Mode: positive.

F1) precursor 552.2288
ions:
  163.0753: 100  # C10H11O2+
  327.1435: 74
  107.0858: 64  # C8H11+
  309.1330: 54
  135.0805: 45  # C9H11O+
  153.0910: 26  # C9H13O2+
  181.0857: 16  # C10H13O3+
  79.0548: 7  # C6H7+
  107.0494: 5  # C7H7O+
Assignment: C23H38NO14+; most likely C23H34O14 as [M+NH4]+. No structure assigned. RT = 1.1 min

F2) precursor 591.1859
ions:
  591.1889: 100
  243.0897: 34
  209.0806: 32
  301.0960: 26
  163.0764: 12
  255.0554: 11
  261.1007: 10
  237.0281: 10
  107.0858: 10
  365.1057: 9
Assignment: Low-mass fragments fit 107.0858 C8H11+. RT = 1.1 min

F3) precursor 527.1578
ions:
  527.1581: 100  # C18H32NaO16+ (precursor)
  95.0860: 17  # C7H11+
  365.1055: 15  # C12H22NaO11+ loss of C6H10O5
  153.1272: 8  # C10H17O+
  135.1169: 8  # C10H15+
  107.0858: 7  # C8H11+
  347.0934: 5
  93.0703: 5  # C7H9+
  209.0805: 5  # C11H13O4+
  97.0651: 4  # C6H9O+
Assignment: Tentative composition C18H32NaO16+. RT = 1.1 min

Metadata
Sample origin: Stachytarpheta cayennensis
Mass spectrometer: Q Exactive
Material: plant
Extract: methanol-water (4:1)
Latitude and longitude as deposited: 21.63 N, 158.04 W
Method: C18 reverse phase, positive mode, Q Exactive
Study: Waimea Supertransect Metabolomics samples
